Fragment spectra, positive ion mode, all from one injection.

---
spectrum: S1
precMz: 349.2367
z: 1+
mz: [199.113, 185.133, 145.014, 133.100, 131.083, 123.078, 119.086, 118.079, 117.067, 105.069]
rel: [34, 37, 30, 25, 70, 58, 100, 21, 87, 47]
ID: Best ion formula, uncertain: C21H33O4+. Much of the strong signal is not assigned to this ion. Elutes at 397 s.

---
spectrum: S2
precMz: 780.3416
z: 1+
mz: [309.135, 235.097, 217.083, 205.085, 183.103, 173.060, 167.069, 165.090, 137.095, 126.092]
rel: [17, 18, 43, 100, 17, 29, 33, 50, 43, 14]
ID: Low-mass fragments fit 126.092 C7H12NO+. Elutes at 409 s.

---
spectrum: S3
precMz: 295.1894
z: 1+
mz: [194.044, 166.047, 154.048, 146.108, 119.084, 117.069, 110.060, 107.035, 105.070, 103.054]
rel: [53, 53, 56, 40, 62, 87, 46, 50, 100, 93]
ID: Likely formula C17H26O4 ([M+H]+, ion C17H27O4+). Much of the strong signal is not assigned to this ion. Elutes at 409 s.

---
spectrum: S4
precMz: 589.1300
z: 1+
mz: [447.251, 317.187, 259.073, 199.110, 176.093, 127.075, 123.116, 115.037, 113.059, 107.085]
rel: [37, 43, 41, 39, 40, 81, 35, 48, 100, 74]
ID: Low-mass fragments fit 123.116 C9H15+, 107.085 C8H11+. Elutes at 410 s.

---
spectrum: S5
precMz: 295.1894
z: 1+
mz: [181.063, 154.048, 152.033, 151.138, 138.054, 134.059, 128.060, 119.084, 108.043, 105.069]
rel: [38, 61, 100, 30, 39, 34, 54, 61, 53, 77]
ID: Best ion formula, uncertain: C17H27O4+. This scan alone may not settle the call. Much of the strong signal is not assigned to this ion. Elutes at 410 s.

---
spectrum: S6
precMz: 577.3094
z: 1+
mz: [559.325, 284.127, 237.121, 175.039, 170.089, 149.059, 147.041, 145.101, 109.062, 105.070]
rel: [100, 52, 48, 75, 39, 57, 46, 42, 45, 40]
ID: Low-mass fragments fit 145.101 C11H13+, 105.070 C8H9+. Elutes at 416 s.

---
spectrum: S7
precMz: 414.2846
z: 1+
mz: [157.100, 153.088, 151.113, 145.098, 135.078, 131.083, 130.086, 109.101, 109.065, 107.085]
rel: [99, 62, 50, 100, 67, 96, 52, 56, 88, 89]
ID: Best ion formula, uncertain: C22H40NO6+. Elutes at 418 s.

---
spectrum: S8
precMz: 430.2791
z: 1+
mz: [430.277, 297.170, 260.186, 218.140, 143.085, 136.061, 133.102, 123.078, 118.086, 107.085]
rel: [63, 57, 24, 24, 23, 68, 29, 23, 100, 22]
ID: Low-mass fragments fit 143.085 C11H11+, 118.086 C5H12NO2+. Elutes at 419 s.

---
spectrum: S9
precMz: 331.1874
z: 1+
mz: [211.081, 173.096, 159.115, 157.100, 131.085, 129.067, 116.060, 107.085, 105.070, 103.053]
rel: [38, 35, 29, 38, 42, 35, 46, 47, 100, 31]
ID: Best ion formula, uncertain: C18H28NaO4+. Another ion of the same compound would help confirm this. (p = 0.61). Elutes at 421 s.
Assigned peaks: 105.070 = C8H9+; 107.085 = C8H11+; 131.085 = C10H11+; 157.100 = C12H13+ (C6H15NaO4 lost); 173.096 = C12H13O+ (C6H15NaO3 lost)

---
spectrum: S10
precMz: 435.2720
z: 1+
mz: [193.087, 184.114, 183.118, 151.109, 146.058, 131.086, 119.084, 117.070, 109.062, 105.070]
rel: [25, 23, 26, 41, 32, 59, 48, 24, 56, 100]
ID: Best ion formula, uncertain: C25H39O6+. (p = 0.54). Elutes at 427 s.
Assigned peaks: 105.070 = C8H9+; 117.070 = C9H9+; 119.084 = C9H11+; 131.086 = C10H11+; 193.087 = C11H13O3+

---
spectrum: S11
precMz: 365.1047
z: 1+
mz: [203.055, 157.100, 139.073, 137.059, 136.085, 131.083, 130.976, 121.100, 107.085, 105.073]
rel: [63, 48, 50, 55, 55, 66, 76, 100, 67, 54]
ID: No annotation. Elutes at 436 s.

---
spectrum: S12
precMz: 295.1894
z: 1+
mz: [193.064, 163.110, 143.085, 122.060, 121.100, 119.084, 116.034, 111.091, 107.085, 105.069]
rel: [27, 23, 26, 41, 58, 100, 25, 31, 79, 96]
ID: Best ion formula, uncertain: C17H27O4+. (p = 0.80). Elutes at 437 s.
Assigned peaks: 105.069 = C8H9+ (C9H18O4 lost); 107.085 = C8H11+ (C9H16O4 lost); 119.084 = C9H11+ (C8H16O4 lost); 143.085 = C11H11+ (C6H16O4 lost); 163.110 = C11H15O+ (C6H12O3 lost)

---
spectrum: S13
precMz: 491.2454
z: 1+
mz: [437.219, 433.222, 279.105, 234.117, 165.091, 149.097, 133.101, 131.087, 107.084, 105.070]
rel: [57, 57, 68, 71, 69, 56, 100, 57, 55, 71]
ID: Low-mass fragments fit 105.070 C8H9+. Elutes at 447 s.

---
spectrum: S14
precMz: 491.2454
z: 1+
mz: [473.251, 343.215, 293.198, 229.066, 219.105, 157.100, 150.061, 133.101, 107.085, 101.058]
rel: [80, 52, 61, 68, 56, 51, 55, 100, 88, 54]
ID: Low-mass fragments fit 107.085 C8H11+. Elutes at 453 s.

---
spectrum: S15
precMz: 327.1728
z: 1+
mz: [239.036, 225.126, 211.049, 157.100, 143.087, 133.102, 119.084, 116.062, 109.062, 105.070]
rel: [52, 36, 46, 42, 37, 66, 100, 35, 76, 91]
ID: Low-mass fragments fit 105.070 C8H9+. Elutes at 456 s.

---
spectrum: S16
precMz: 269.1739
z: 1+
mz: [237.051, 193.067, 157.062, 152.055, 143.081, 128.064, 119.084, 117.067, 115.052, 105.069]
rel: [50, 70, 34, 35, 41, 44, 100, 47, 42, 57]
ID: Best ion formula, uncertain: C15H25O4+. Much of the strong signal is not assigned to this ion. Elutes at 456 s.

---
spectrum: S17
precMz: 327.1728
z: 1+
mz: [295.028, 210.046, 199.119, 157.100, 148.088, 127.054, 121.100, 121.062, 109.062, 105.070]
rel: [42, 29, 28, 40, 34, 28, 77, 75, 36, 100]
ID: Low-mass fragments fit 157.100 C12H13+, 127.054 C10H7+, 105.070 C8H9+. Elutes at 457 s.

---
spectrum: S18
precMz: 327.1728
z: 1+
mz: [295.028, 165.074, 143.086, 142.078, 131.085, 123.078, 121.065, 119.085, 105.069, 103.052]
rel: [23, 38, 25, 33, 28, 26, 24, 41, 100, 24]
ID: Formula candidates: C16H27N2O3S+, score 0.11. Low-mass fragments fit 131.085 C10H11+, 119.085 C9H11+. Elutes at 458 s.

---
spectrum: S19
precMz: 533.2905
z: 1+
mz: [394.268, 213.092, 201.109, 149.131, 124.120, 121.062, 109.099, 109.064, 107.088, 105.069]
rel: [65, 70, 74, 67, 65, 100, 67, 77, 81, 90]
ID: No confident match or formula. Elutes at 463 s.

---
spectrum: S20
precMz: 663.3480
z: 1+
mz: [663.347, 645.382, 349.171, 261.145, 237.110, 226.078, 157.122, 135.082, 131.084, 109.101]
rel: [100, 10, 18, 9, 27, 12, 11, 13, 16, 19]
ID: Low-mass fragments fit 109.101 C8H13+. Elutes at 468 s.

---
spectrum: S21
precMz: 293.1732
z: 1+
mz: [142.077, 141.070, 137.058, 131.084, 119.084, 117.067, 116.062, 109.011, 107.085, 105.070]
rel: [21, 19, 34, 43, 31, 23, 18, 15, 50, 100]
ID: Likely formula C17H24O4 ([M+H]+, ion C17H25O4+). (p = 0.83). Elutes at 469 s.
Assigned peaks: 105.070 = C8H9+ (C9H16O4 lost); 107.085 = C8H11+ (C9H14O4 lost); 119.084 = C9H11+ (C8H14O4 lost); 137.058 = C8H9O2+ (C9H16O2 lost); 141.070 = C11H9+ (C6H16O4 lost)

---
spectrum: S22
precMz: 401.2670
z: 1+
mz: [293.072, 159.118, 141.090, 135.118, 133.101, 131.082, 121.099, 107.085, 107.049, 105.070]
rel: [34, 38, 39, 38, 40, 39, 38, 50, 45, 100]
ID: Best ion formula, uncertain: C25H37O4+. (p = 0.66). Elutes at 471 s.
Assigned peaks: 105.070 = C8H9+; 107.049 = C7H7O+; 107.085 = C8H11+; 135.118 = C10H15+; 141.090 = C8H13O2+

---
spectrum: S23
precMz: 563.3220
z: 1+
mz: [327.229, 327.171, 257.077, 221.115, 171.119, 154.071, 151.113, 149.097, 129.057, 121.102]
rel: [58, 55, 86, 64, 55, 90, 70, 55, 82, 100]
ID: Unknown. Elutes at 471 s.

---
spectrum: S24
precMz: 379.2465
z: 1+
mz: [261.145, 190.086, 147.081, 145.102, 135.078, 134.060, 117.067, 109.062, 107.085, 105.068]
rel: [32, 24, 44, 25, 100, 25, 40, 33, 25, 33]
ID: Best ion formula, uncertain: C22H35O5+. Much of the strong signal is not assigned to this ion. Elutes at 473 s.

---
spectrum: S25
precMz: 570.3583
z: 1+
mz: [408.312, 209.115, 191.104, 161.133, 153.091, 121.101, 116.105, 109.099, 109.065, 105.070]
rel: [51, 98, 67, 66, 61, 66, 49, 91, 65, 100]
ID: Low-mass fragments fit 161.133 C12H17+, 105.070 C8H9+. Elutes at 474 s.

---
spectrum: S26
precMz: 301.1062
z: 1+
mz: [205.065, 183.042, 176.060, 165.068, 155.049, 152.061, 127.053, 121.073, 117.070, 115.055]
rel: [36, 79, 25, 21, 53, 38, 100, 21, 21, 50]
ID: Best ion formula, uncertain: C17H17O5+. (p = 0.81). Elutes at 475 s.
Assigned peaks: 117.070 = C9H9+ (C8H8O5 lost); 127.053 = C10H7+ (C7H10O5 lost); 155.049 = C11H7O+ (C6H10O4 lost); 165.068 = C13H9+ (C4H8O5 lost); 183.042 = C12H7O2+ (C5H10O3 lost); 205.065 = C15H9O+ (C2H8O4 lost)

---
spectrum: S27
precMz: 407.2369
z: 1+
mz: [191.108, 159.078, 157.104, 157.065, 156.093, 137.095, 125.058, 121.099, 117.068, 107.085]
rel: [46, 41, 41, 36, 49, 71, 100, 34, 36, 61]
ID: Not annotated. Elutes at 483 s.

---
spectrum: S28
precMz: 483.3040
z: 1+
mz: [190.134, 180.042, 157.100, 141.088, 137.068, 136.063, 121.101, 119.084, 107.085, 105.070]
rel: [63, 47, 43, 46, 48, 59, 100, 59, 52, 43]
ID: Low-mass fragments fit 105.070 C8H9+. Elutes at 487 s.

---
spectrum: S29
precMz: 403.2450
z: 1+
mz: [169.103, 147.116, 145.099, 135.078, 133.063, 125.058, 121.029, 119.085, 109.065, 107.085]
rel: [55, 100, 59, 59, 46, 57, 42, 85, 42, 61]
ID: Unassigned. Elutes at 487 s.

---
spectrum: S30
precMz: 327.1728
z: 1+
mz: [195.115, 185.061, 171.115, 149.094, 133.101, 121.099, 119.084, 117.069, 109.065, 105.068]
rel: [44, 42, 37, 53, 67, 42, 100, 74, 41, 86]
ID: Low-mass fragments fit 117.069 C9H9+. Elutes at 491 s.

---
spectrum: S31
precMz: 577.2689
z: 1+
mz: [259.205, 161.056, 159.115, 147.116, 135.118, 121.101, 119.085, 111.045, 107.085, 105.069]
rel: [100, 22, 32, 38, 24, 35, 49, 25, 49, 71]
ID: Low-mass fragments fit 135.118 C10H15+, 111.045 C6H7O2+, 107.085 C8H11+. Elutes at 493 s.

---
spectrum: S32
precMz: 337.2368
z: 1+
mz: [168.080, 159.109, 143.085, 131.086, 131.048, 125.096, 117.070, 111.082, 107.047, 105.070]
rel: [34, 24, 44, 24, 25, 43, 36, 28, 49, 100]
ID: Likely formula C20H32O4 ([M+H]+, ion C20H33O4+). (p = 0.79). Elutes at 494 s.
Assigned peaks: 105.070 = C8H9+; 117.070 = C9H9+; 125.096 = C8H13O+; 131.048 = C9H7O+; 131.086 = C10H11+; 143.085 = C11H11+ (C9H22O4 lost)

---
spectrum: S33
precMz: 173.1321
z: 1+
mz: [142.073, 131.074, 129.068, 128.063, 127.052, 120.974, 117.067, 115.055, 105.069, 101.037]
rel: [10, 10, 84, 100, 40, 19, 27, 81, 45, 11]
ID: Best ion formula, uncertain: C13H17+. This scan alone may not settle the call. (p = 0.78). Elutes at 498 s.
Assigned peaks: 101.037 = C8H5+ (C5H12 lost); 105.069 = C8H9+ (C5H8 lost); 115.055 = C9H7+ (C4H10 lost); 129.068 = C10H9+ (C3H8 lost)

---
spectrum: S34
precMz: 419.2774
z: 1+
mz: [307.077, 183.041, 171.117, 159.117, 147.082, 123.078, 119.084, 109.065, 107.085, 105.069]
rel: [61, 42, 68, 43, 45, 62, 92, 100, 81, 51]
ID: Best ion formula, uncertain: C25H39O5+. (p = 0.59). Elutes at 506 s.
Assigned peaks: 105.069 = C8H9+; 107.085 = C8H11+; 109.065 = C7H9O+; 119.084 = C9H11+; 159.117 = C12H15+; 171.117 = C13H15+

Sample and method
Organism or sample type: Oldenlandia diffusa
Instrument: 6545 Q-TOF LC/MS
Preparation in this study: 50% ethanol extract; LC-Q-TOF (Agilent 6545), positive ion mode, data-dependent acquisition.
Extract: 50% ethanol
Material: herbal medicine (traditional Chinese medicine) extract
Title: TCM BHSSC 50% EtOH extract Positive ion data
Keywords: TCM, 50% EtOH extract
